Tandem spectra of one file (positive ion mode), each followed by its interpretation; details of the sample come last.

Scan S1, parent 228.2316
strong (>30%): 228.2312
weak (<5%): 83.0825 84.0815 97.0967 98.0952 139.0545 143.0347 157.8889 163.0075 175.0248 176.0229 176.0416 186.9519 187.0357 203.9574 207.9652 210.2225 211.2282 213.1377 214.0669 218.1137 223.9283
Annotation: Ion formula probably C14H30NO+. This scan alone may not settle the call. tR 9.5 min.

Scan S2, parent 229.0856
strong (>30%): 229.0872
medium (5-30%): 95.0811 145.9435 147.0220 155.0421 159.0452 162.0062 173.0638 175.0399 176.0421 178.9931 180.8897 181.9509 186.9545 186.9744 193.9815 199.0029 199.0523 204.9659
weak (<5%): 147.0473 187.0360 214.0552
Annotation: The ion is C14H13O3+. This scan alone may not settle the call. tR 9.8 min.

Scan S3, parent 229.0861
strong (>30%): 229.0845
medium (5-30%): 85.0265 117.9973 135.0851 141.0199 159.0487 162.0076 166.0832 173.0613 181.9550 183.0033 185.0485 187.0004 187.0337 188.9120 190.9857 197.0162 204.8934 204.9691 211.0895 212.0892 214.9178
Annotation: The ion is C14H13O3+. This scan alone may not settle the call. tR 9.3 min.

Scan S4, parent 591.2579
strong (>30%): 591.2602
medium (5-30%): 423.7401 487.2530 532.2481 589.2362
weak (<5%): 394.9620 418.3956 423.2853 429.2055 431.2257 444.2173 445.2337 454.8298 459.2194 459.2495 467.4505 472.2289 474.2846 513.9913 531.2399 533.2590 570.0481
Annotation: Neutral losses: C2H4O2 to 531.2399, C6H10O5 to 429.2055. tR 9.8 min.

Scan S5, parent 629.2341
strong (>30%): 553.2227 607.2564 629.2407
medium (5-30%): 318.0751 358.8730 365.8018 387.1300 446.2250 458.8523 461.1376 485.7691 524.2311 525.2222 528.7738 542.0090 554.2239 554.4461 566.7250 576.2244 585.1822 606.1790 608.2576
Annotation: Ion formula probably C35H34N4NaO6+. Another ion of the same compound would help confirm this. tR 8.9 min.

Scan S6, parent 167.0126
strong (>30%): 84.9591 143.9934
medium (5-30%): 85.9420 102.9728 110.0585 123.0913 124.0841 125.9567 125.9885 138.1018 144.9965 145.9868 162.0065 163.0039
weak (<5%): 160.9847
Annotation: Likely inorganic or metal-containing ion. tR 9.6 min.

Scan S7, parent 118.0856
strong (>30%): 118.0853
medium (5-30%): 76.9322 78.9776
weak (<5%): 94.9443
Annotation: Ion formula probably C5H12NO2+. tR 9.5 min.

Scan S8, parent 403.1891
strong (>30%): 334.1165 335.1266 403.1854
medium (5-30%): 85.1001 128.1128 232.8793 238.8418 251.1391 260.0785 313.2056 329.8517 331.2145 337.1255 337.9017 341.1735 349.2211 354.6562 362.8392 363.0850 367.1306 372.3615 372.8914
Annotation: Ion formula probably C24H28NaO4+. This scan alone may not settle the call. tR 9.3 min.

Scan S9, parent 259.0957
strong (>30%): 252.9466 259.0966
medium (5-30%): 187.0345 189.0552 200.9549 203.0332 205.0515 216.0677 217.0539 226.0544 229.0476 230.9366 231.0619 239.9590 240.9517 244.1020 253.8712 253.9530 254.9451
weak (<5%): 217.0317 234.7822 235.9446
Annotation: Ion formula probably C15H15O4+. tR 9.7 min.

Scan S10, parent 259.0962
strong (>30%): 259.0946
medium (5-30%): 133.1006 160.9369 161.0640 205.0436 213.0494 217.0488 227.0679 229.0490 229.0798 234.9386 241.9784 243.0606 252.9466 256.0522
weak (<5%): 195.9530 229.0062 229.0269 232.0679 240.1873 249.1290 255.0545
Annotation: Ion formula probably C15H15O4+. tR 9.1 min.

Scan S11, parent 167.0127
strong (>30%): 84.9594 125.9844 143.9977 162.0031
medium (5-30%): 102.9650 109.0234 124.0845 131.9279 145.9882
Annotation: Probably not a sample metabolite as such: calcium adduct ion, CaC5H7N2O2+. This scan alone may not settle the call. tR 9.0 min.

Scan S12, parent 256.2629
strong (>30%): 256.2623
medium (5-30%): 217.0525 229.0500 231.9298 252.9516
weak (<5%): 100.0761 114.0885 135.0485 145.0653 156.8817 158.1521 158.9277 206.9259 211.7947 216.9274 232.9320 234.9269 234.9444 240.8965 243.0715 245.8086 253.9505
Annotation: Ion formula probably C16H34NO+. This scan alone may not settle the call. tR 9.2 min.

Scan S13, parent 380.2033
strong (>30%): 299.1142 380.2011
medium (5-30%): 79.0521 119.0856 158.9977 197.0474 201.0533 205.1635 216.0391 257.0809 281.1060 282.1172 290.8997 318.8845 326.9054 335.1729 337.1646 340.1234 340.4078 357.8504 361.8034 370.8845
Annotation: By mass alone: 119.0856 C9H11+. tR 9.5 min.

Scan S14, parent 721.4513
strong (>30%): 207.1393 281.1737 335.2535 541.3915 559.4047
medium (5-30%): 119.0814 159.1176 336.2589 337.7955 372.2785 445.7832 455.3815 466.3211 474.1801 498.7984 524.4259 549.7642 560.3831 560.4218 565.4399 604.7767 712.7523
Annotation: Neutral losses: C6H12O6 to 541.3915. By mass alone: 159.1176 C12H15+. tR 9.5 min.

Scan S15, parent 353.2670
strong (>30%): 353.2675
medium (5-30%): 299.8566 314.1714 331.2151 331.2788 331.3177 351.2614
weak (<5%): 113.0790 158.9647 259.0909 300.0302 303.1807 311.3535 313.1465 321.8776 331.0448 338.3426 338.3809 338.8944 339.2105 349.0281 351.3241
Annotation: The ion is C19H38NaO4+. Another ion of the same compound would help confirm this. tR 9.3 min.

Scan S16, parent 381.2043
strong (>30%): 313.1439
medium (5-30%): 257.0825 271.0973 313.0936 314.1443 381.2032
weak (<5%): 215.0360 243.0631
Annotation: Likely formula C24H28O4 ([M+H]+, ion C24H29O4+). Likely class: Coumarins and derivatives. tR 9.3 min.
Structure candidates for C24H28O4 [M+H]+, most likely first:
  Ponfolin, C=CC(C)(C)Oc1c2c(c(C(C)(C)C=C)c3oc(=O)ccc13)OC(C)(C)C=C2: 0.48
  Clausarin, C=CC(C)(C)c1cc2c(O)c3c(c(C(C)(C)C=C)c2oc1=O)OC(C)(C)C=C3: 0.06
  other: 0.46
Assigned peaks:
  243.0631: C14H11O4+ (C10H18 lost)
  257.0825: C15H13O4+ (C9H16 lost)
  271.0973: C16H15O4+ (C8H14 lost)
  313.1439: C19H21O4+ (C5H8 lost)
  381.2032: C24H29O4+ (precursor)

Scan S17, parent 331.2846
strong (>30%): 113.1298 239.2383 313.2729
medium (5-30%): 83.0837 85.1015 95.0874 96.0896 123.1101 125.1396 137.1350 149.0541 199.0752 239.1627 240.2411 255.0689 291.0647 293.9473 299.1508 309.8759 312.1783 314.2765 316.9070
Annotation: A weak lead: MG 16:0, C19H38O4, [M+H]+. Much of the strong signal is not assigned to this ion. tR 9.4 min.

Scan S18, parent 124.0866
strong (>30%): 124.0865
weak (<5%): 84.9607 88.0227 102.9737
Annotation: Ion formula probably C6H10N3+. tR 9.2 min.

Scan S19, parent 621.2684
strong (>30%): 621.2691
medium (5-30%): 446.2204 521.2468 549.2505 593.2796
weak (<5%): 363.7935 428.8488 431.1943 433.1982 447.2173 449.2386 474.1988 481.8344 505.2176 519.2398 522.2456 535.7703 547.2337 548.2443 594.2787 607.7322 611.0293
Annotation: Unassigned. tR 9.3 min.

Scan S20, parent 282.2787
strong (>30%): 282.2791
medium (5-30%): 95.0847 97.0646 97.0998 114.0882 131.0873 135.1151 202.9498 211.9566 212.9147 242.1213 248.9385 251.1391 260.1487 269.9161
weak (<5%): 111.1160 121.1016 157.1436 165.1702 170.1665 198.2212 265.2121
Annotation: Likely formula C18H35NO ([M+H]+, ion C18H36NO+). tR 9.4 min.

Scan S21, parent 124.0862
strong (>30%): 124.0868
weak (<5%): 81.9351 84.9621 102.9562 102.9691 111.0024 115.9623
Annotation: Likely formula C6H9N3 ([M+H]+, ion C6H10N3+). tR 9.7 min.

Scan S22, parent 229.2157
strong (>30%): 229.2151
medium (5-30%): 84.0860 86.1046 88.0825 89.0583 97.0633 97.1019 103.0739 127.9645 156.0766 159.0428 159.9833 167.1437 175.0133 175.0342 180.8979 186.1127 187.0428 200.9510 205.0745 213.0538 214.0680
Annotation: Ion formula probably C14H29O2+. tR 9.0 min.

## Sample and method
Sample origin: Citrus sinensis
Mass spectrometer: maXis 4G
Preparation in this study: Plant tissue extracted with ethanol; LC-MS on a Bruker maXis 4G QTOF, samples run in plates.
Health: Unclassified
Genotype: rootstock: Swingle
Material: Leaf
Strain: Valencia
Hlb disease rating: 3.5
Title: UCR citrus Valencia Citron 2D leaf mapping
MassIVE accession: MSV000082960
